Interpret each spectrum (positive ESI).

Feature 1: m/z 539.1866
strong (>30%): 227.081 [C13H11N2O2+] 241.097 [C14H13N2O2+] 255.076 269.091 315.097 [C16H15N2O5+] 375.118 431.145 [C21H23N2O8+ (loss of C3H8O4)] 521.176 [C24H29N2O11+ (loss of H2O)] 539.187 [C24H31N2O12+ precursor]
medium (5-30%): 55.019 [C3H3O+] 85.029 [C4H5O2+] 108.045 [C6H6NO+] 168.065 [C8H10NO3+] 199.087 [C12H11N2O+] 200.095 [C12H12N2O+•] 213.102 [C13H13N2O+] 223.086 229.097 [C13H13N2O2+] 243.076 [C13H11N2O3+] 245.051 [C6H13O10+] 253.096 267.114 [C16H15N2O2+] 271.108 [C15H15N2O3+] 281.093 [C16H13N2O3+] 283.108 [C16H15N2O3+] 287.102 [C15H15N2O4+] 297.087 [C16H13N2O4+] 299.103 [C16H15N2O4+] 311.103 [C17H15N2O4+] 313.118 [C17H17N2O4+] 343.090 [C14H17NO9+•] 347.123 [C14H21NO9+•] 371.123 [C16H21NO9+•] 373.139 [C19H21N2O6+ (loss of C5H10O6)] 485.156 [C24H25N2O9+ (loss of 3 H2O)] 503.166 [C24H27N2O10+ (loss of 2 H2O)]
Result: Best ion formula, uncertain: C24H31N2O12+. Estimated probability 0.53. Energy setting: 27.5.

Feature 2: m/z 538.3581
strong (>30%): 67.055 [C5H7+] 69.071 [C5H9+] 81.070 [C6H9+] 93.070 [C7H9+] 95.086 [C7H11+] 105.070 [C8H9+] 107.086 [C8H11+] 109.101 [C8H13+] 119.086 [C9H11+] 121.101 [C9H13+] 133.101 [C10H13+] 135.117 [C10H15+] 149.132 [C11H17+] 305.247
medium (5-30%): 55.055 [C4H7+] 57.071 [C4H9+] 79.055 [C6H7+] 83.086 [C6H11+] 91.055 [C7H7+] 97.102 [C7H13+] 100.112 111.117 [C8H15+] 123.117 [C9H15+] 137.096 [C9H13O+] 145.101 [C11H13+] 147.117 [C11H15+] 159.117 [C12H15+] 161.132 [C12H17+] 163.148 [C12H19+] 182.154 [C11H20NO+] 189.164 [C14H21+] 259.242 [C19H31+] 277.253 [C19H33O+] 293.247 [C19H33O2+] 323.257 520.369
Result: Ion C26H52NO10+, likely [M+NH4]+ of C26H48O10; structure open. Estimated probability 0.85. Energy setting: 27.5.

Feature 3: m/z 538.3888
strong (>30%): 131.049 [C9H7O+] 317.174
medium (5-30%): 67.055 [C5H7+] 69.071 [C5H9+] 81.070 [C6H9+] 91.055 [C7H7+] 93.070 [C7H9+] 103.054 [C8H7+] 105.070 [C8H9+] 107.086 [C8H11+] 109.101 [C8H13+] 121.101 [C9H13+] 123.117 [C9H15+] 133.101 [C10H13+] 151.112 [C10H15O+] 205.195 [C15H25+]
weak (<5%): 95.086 [C7H11+] 149.133 [C11H17+]
Result: Best ion formula, uncertain: C34H52NO4+. Estimated probability 0.83. Energy setting: 27.5.

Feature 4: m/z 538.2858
strong (>30%): 85.029 [C4H5O2+] 95.049 [C6H7O+] 97.065 [C6H9O+] 109.065 [C7H9O+] 121.101 [C9H13+] 133.101 [C10H13+] 147.117 [C11H15+] 153.091 [C9H13O2+] 191.143 [C13H19O+] 209.153 [C13H21O2+] 227.164 [C13H23O3+]
medium (5-30%): 57.034 [C3H5O+] 69.034 [C4H5O+] 69.071 [C5H9+] 73.029 [C3H5O2+] 81.070 [C6H9+] 83.086 [C6H11+] 91.055 [C7H7+] 93.070 [C7H9+] 95.086 [C7H11+] 97.029 [C5H5O2+] 99.044 [C5H7O2+] 105.070 [C8H9+] 107.086 [C8H11+] 109.101 [C8H13+] 119.086 [C9H11+] 123.081 [C8H11O+] 127.039 [C6H7O3+] 131.085 [C10H11+] 135.080 [C9H11O+] 145.101 [C11H13+] 149.132 [C11H17+] 163.148 [C12H19+] 165.127 [C11H17O+] 173.132 [C13H17+] 389.216
Result: Ion C24H44NO12+, likely [M+NH4]+ of C24H40O12; structure open. Estimated probability 0.83. Energy setting: 27.5.

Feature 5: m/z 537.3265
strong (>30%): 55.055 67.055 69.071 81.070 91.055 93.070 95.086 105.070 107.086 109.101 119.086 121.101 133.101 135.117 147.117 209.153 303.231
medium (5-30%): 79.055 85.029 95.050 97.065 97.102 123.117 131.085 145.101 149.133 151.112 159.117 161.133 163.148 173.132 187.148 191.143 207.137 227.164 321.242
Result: Candidate ion formulas, none certain: C26H49O11+ (score 0.76, explains 79%). If right, neutral C26H48O11, [M+H]+. Under C26H49O11+: peaks explained: 227.164 C13H23O3+, 209.153 C13H21O2+, 207.137 C13H19O2+, 191.143 C13H19O+, 187.148 C14H19+, 173.132 C13H17+, 163.148 C12H19+, 161.133 C12H17+, 159.117 C12H15+, 151.112 C10H15O+, 149.133 C11H17+, 147.117 C11H15+, 145.101 C11H13+, 135.117 C10H15+, 133.101 C10H13+, 131.085 C10H11+, 123.117 C9H15+, 121.101 C9H13+, 119.086 C9H11+, 109.101 C8H13+, 107.086 C8H11+, 105.070 C8H9+, 97.102 C7H13+, 97.065 C6H9O+, 95.086 C7H11+, 95.050 C6H7O+, 93.070 C7H9+, 91.055 C7H7+, 85.029 C4H5O2+, 81.070 C6H9+, 79.055 C6H7+, 69.071 C5H9+, 67.055 C5H7+, 55.055 C4H7+. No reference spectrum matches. Energy setting: 27.5.

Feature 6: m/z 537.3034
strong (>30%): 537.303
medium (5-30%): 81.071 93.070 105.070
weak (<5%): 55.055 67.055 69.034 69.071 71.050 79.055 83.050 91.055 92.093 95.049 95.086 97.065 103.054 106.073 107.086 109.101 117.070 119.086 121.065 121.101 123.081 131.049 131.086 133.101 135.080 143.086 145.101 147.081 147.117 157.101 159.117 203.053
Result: Low-mass fragments fit 159.117 C12H15+, 157.101 C12H13+, 147.117 C11H15+, 145.101 C11H13+, 143.086 C11H11+, 135.080 C9H11O+, 133.101 C10H13+, 131.086 C10H11+, 123.081 C8H11O+, 121.101 C9H13+, 121.065 C8H9O+, 119.086 C9H11+, 117.070 C9H9+, 109.101 C8H13+, 107.086 C8H11+, 105.070 C8H9+, 103.054 C8H7+, 97.065 C6H9O+, 95.086 C7H11+, 95.049 C6H7O+, 93.070 C7H9+, 91.055 C7H7+, 83.050 C5H7O+, 81.071 C6H9+, 79.055 C6H7+, 71.050 C4H7O+, 69.071 C5H9+. Commonly read as 91.055 (benzyl or tropylium), though other structures fit. Candidate ion formulas, none certain: C33H45O4S+ (score 0.18, explains 87%); C27H46NaO9+ (score 0.13, explains 87%). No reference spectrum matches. Energy setting: 27.5.

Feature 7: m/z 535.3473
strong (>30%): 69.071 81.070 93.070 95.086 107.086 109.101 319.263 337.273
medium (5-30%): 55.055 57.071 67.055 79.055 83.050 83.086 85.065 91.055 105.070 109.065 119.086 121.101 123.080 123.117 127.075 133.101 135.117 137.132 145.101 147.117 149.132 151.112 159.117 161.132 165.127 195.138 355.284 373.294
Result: Precursor loses C6H12O6 to 355.284. Candidate ion formulas, none certain: C27H51O10+ (score 0.79, explains 87%). If right, neutral C27H50O10, [M+H]+. Under C27H51O10+: fragments: 373.294 C21H41O5+, 355.284 C21H39O4+, 337.273 C21H37O3+, 195.138 C12H19O2+, 165.127 C11H17O+, 161.132 C12H17+, 159.117 C12H15+, 151.112 C10H15O+, 149.132 C11H17+, 147.117 C11H15+, 145.101 C11H13+, 137.132 C10H17+, 135.117 C10H15+, 133.101 C10H13+, 127.075 C7H11O2+, 123.117 C9H15+, 123.080 C8H11O+, 121.101 C9H13+, 119.086 C9H11+, 109.101 C8H13+, 109.065 C7H9O+, 107.086 C8H11+, 105.070 C8H9+, 95.086 C7H11+, 93.070 C7H9+, 91.055 C7H7+, 85.065 C5H9O+, 83.086 C6H11+, 83.050 C5H7O+, 81.070 C6H9+, 79.055 C6H7+, 69.071 C5H9+, 67.055 C5H7+, 57.071 C4H9+, 55.055 C4H7+. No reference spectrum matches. Energy setting: 27.5.

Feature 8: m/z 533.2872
strong (>30%): 325.213 473.266 [C29H38NaO4+ (loss of C2H4O2)] 533.286 [C31H42NaO6+ precursor]
medium (5-30%): 67.055 [C5H7+] 79.055 [C6H7+] 81.070 [C6H9+] 91.055 [C7H7+] 93.070 [C7H9+] 95.049 [C6H7O+] 95.086 [C7H11+] 103.055 [C8H7+] 105.070 [C8H9+] 107.086 [C8H11+] 119.085 [C9H11+] 121.065 [C8H9O+] 131.049 [C9H7O+] 131.086 [C10H11+] 133.101 [C10H13+] 145.102 [C11H13+]
weak (<5%): 121.101 [C9H13+]
Result: Best ion formula, uncertain: C31H42NaO6+. Estimated probability 0.87. Energy setting: 27.5.

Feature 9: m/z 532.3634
strong (>30%): 79.055 [C6H7+] 91.055 [C7H7+] 93.070 [C7H9+] 107.086 [C8H11+] 135.117 [C10H15+]
medium (5-30%): 55.055 [C4H7+] 67.055 [C5H7+] 69.071 [C5H9+] 81.070 [C6H9+] 95.049 [C6H7O+] 95.086 [C7H11+] 97.065 [C6H9O+] 105.070 [C8H9+] 107.050 [C7H7O+] 109.102 [C8H13+] 115.054 [C9H7+] 119.086 [C9H11+] 133.065 [C9H9O+] 133.101 [C10H13+] 145.101 [C11H13+] 147.080 [C10H11O+] 175.076 [C11H11O2+] 194.093 207.102 [C12H15O3+]
weak (<5%): 53.039 109.065 [C7H9O+] 117.070 [C9H9+] 121.065 [C8H9O+] 121.101 [C9H13+] 131.085 [C10H11+] 135.080 154.062 157.101 [C12H13+] 161.096 [C11H13O+] 163.075 [C10H11O2+] 201.164 [C15H21+]
Result: Best ion formula, uncertain: C31H50NO6+. Estimated probability 0.83. Energy setting: 27.5.

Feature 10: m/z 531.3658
strong (>30%): 277.177 [C15H26NaO3+]
medium (5-30%): 145.101 [C11H13+]
weak (<5%): 85.029 105.070 146.105 201.164 202.166
Result: Best ion formula, uncertain: C30H52NaO6+. Estimated probability 0.78. Energy setting: 27.5.

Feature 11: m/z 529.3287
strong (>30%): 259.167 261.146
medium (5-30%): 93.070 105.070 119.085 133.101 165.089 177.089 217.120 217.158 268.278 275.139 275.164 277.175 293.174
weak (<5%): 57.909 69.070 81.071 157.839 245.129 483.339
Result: Low-mass fragments fit 133.101 C10H13+, 119.085 C9H11+, 105.070 C8H9+, 93.070 C7H9+. No formula scored well. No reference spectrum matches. Energy setting: 27.5.

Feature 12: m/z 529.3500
strong (>30%): 261.146 [C14H22NaO3+] 275.162 [C15H24NaO3+] 529.352 [C30H50NaO6+ precursor]
medium (5-30%): 93.070 [C7H9+] 177.089 [C9H14NaO2+] 205.120 [C11H18NaO2+] 215.140 [C13H20NaO+] 233.115 [C12H18NaO3+] 259.166 277.177 [C15H26NaO3+] 293.172 [C15H26NaO4+] 413.306 [C27H41O3+ (loss of C3H9NaO3)] 459.306 483.343 497.325 [C29H46NaO5+ (loss of CH4O)] 511.338
weak (<5%): 81.070 [C6H9+] 93.032 [C4H6NaO+] 95.995 107.047 [C5H8NaO+] 107.086 [C8H11+] 109.842 149.133 [C11H17+] 174.221 193.084 [C9H14NaO3+] 217.120 [C12H18NaO2+] 217.156 [C13H22NaO+] 219.099 [C11H16NaO3+] 219.136 [C12H20NaO2+] 233.151 [C13H22NaO2+] 243.135 [C14H20NaO2+] 245.151 [C14H22NaO2+] 276.168 277.140 309.168 [C15H26NaO5+] 427.280
Result: Best ion formula, uncertain: C30H50NaO6+. Estimated probability 0.60. Energy setting: 27.5.

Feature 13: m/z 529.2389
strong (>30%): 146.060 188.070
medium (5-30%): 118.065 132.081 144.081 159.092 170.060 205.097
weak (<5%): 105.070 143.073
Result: Candidate ion formulas, none certain: C24H37N2O11+ (score 0.58, explains 95%). Under C24H37N2O11+: assigned ions: 205.097 C11H13N2O2+, 188.070 C11H10NO2+, 170.060 C11H8NO+, 159.092 C10H11N2+, 146.060 C9H8NO+, 144.081 C10H10N+, 132.081 C9H10N+, 118.065 C8H8N+. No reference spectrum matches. Energy setting: 27.5.

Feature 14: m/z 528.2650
strong (>30%): 117.070 [C9H9+] 121.065 [C8H9O+] 135.080 [C9H11O+] 149.096 [C10H13O+] 167.106 [C10H15O2+] 217.143 [C11H21O4+]
medium (5-30%): 55.019 [C3H3O+] 57.034 [C3H5O+] 61.029 [C2H5O2+] 69.034 [C4H5O+] 71.050 [C4H7O+] 73.029 [C3H5O2+] 79.055 [C6H7+] 81.034 [C5H5O+] 85.029 [C4H5O2+] 91.055 [C7H7+] 93.070 [C7H9+] 97.029 [C5H5O2+] 105.070 [C8H9+] 107.049 [C7H7O+] 107.086 [C8H11+] 109.065 [C7H9O+] 115.039 [C5H7O3+] 127.039 [C6H7O3+] 127.075 [C7H11O2+] 133.049 [C5H9O4+] 153.091 [C9H13O2+] 185.117 [C10H17O3+]
weak (<5%): 59.050 67.055 81.070 87.044 97.065 115.054 [C9H7+] 145.050 [C6H9O4+] 402.135
Result: Best ion formula, uncertain: C22H42NO13+. Estimated probability 0.61. Energy setting: 27.5.

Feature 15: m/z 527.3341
strong (>30%): 247.130 [C13H20NaO3+] 275.161 [C15H24NaO3+]
medium (5-30%): 81.071 [C6H9+] 91.054 [C7H7+] 93.070 [C7H9+] 105.070 [C8H9+] 527.327
weak (<5%): 67.055 [C5H7+] 79.055 95.049 [C6H7O+] 95.086 107.086 [C8H11+] 119.085 133.101 145.101 [C11H13+]
Result: Best ion formula, uncertain: C30H48NaO6+. Estimated probability 0.78. Energy setting: 27.5.

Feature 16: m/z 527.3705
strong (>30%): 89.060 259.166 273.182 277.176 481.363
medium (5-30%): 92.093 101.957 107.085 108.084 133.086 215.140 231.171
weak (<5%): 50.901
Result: Low-mass fragments fit 107.085 C8H11+, 89.060 C4H9O2+. Commonly read as 89.060 (polyethylene glycol unit), though other structures fit. Candidate ion formulas, none certain: C28H51N2O7+ (score 0.37, explains 76%). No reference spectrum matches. Energy setting: 27.5.

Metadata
Species named by the depositors: Illicium henryi
Instrument: Q Exactive
Dataset: Reference metabolome of Illicium henryi, several tissues, redundant spectra removed
